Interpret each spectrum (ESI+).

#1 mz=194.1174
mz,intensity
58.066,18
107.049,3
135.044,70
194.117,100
[M]+ of C11H16NO2; a weak lead is (4-carboxyphenyl)methyl-trimethylazanium, C[N+](C)(C)Cc1ccc(C(=O)O)cc1 or something close to it. (p = 0.52). It comes off at 9.7 min.
Assigned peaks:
194.117 precursor
135.044 C8H7O2+ (loss of C3H9N)
107.049 C7H7O+ (loss of C4H9NO)
58.066 C3H8N+
Structure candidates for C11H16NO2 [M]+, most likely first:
44% (4-carboxyphenyl)methyl-trimethylazanium, C[N+](C)(C)Cc1ccc(C(=O)O)cc1
6% (3-carboxyphenyl)methyl-trimethylazanium, C[N+](C)(C)Cc1cccc(C(=O)O)c1
50% other

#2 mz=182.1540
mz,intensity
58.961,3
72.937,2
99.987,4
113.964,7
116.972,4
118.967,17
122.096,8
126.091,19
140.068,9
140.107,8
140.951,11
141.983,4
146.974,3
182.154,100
The ion is C11H20NO+. A better scan would help confirm this. It comes off at 10.1 min.

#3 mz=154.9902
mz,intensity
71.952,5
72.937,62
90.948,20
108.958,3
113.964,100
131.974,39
Likely inorganic or metal-containing ion. (p = 0.80). It comes off at 9.9 min.

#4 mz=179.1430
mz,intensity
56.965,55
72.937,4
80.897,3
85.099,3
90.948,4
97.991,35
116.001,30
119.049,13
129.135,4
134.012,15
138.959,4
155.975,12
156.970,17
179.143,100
Ion formula probably C12H19O+. The call may need more than this one scan. Much of the strong signal is not assigned to this ion. It comes off at 10.0 min.

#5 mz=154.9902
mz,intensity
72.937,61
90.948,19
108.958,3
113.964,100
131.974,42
Likely inorganic or metal-containing ion. (p = 0.80). It comes off at 8.1 min.

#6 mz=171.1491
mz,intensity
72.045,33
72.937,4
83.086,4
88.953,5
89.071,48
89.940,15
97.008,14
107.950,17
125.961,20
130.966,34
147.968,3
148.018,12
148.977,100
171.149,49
Ion formula probably C9H19N2O+. Much of the strong signal is not assigned to this ion. It comes off at 9.2 min.

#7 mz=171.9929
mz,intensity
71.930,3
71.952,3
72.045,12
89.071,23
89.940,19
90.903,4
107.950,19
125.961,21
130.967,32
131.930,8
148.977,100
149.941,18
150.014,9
Likely inorganic or metal-containing ion. (p = 0.80). It comes off at 8.9 min.

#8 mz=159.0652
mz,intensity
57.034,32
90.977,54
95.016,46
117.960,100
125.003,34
Ion formula probably C7H11O4+. It comes off at 9.9 min.

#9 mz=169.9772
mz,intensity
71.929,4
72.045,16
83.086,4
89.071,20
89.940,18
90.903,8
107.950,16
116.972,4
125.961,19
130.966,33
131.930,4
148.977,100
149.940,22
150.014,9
Likely inorganic or metal-containing ion. (p = 0.80). It comes off at 8.6 min.

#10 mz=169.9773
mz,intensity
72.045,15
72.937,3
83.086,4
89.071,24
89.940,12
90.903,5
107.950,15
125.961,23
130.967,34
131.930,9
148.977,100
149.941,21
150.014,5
Likely inorganic or metal-containing ion. (p = 0.80). It comes off at 9.3 min.

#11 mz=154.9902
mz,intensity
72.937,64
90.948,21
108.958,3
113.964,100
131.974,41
Likely inorganic or metal-containing ion. (p = 0.80). It comes off at 8.5 min.

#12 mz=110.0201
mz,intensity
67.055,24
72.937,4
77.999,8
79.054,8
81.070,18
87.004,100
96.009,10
Unknown. It comes off at 10.1 min.

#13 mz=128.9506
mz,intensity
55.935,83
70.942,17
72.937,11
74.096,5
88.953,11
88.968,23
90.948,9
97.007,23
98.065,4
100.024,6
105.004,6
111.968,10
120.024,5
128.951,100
Likely inorganic or metal-containing ion. (p = 0.80). It comes off at 9.0 min.

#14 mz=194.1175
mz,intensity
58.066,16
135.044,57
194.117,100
[M]+ of C11H16NO2; a weak lead is (4-carboxyphenyl)methyl-trimethylazanium, C[N+](C)(C)Cc1ccc(C(=O)O)cc1 or something close to it. (p = 0.52). It comes off at 9.1 min.
Assigned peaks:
194.117 precursor
135.044 C8H7O2+ (loss of C3H9N)
58.066 C3H8N+
Structure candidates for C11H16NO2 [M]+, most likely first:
44% (4-carboxyphenyl)methyl-trimethylazanium, C[N+](C)(C)Cc1ccc(C(=O)O)cc1
6% (3-carboxyphenyl)methyl-trimethylazanium, C[N+](C)(C)Cc1cccc(C(=O)O)c1
50% other

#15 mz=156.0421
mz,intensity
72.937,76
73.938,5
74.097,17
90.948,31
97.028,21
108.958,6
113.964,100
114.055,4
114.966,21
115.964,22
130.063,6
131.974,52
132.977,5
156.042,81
Unknown. It comes off at 8.5 min.

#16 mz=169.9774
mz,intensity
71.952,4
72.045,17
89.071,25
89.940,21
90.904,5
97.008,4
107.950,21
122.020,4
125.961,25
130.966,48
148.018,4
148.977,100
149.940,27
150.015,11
Likely inorganic or metal-containing ion. (p = 0.80). It comes off at 9.6 min.

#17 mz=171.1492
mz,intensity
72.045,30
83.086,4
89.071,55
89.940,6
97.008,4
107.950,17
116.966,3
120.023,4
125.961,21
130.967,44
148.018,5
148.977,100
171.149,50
Ion formula probably C9H19N2O+. Much of the strong signal is not assigned to this ion. It comes off at 8.9 min.

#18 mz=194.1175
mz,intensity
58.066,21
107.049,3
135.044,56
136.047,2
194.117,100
[M]+ of C11H16NO2; a weak lead is (4-carboxyphenyl)methyl-trimethylazanium, C[N+](C)(C)Cc1ccc(C(=O)O)cc1 or something close to it. (p = 0.52). It comes off at 8.1 min.
Assigned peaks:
194.117 precursor
135.044 C8H7O2+ (loss of C3H9N)
107.049 C7H7O+ (loss of C4H9NO)
58.066 C3H8N+
Structure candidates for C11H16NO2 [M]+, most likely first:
44% (4-carboxyphenyl)methyl-trimethylazanium, C[N+](C)(C)Cc1ccc(C(=O)O)cc1
6% (3-carboxyphenyl)methyl-trimethylazanium, C[N+](C)(C)Cc1cccc(C(=O)O)c1
50% other

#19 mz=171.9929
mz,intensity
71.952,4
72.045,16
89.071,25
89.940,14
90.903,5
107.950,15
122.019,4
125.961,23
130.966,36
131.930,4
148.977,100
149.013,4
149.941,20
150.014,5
Likely inorganic or metal-containing ion. (p = 0.80). It comes off at 9.8 min.

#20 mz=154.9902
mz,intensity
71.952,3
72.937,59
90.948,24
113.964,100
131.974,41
Likely inorganic or metal-containing ion. (p = 0.80). It comes off at 9.0 min.

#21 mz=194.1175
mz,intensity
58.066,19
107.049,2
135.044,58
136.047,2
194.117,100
[M]+ of C11H16NO2; a weak lead is (4-carboxyphenyl)methyl-trimethylazanium, C[N+](C)(C)Cc1ccc(C(=O)O)cc1 or something close to it. (p = 0.52). It comes off at 8.6 min.
Assigned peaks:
194.117 precursor
135.044 C8H7O2+ (loss of C3H9N)
58.066 C3H8N+
Structure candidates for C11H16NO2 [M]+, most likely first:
44% (4-carboxyphenyl)methyl-trimethylazanium, C[N+](C)(C)Cc1ccc(C(=O)O)cc1
6% (3-carboxyphenyl)methyl-trimethylazanium, C[N+](C)(C)Cc1cccc(C(=O)O)c1
50% other

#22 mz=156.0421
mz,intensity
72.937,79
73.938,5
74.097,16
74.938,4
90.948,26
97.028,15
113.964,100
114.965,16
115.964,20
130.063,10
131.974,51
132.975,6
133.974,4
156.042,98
Unknown. It comes off at 9.7 min.

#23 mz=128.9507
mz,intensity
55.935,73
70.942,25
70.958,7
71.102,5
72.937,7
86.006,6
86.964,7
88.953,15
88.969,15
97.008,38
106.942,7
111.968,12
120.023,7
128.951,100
Likely inorganic or metal-containing ion. (p = 0.80). It comes off at 9.7 min.

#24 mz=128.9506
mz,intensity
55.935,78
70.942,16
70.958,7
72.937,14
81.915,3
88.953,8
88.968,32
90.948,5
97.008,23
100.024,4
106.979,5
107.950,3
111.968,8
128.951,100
Likely inorganic or metal-containing ion. (p = 0.80). It comes off at 8.0 min.

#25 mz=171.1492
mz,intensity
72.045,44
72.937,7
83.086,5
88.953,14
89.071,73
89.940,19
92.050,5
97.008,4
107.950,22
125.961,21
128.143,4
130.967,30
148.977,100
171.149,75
Ion formula probably C9H19N2O+. It comes off at 10.1 min.

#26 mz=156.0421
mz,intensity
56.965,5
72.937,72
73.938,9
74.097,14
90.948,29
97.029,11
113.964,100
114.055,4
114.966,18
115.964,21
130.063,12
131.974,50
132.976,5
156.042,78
No annotation. It comes off at 9.3 min.

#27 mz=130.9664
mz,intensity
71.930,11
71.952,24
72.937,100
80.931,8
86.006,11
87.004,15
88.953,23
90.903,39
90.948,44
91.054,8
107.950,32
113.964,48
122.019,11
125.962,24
Likely inorganic or metal-containing ion. (p = 0.80). It comes off at 10.1 min.

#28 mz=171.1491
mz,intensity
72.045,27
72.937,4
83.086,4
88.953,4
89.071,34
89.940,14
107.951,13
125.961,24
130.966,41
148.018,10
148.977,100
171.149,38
Ion formula probably C9H19N2O+. Much of the strong signal is not assigned to this ion. It comes off at 8.3 min.

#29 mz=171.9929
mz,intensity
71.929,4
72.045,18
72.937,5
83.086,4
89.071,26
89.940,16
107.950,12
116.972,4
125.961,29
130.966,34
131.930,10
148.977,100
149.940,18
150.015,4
Likely inorganic or metal-containing ion. (p = 0.80). It comes off at 8.2 min.

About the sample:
Mass spectrometer: Q Exactive
Run type: blank
Method: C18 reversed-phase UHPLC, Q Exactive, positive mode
Project: SEED - Rat Cecum
Repository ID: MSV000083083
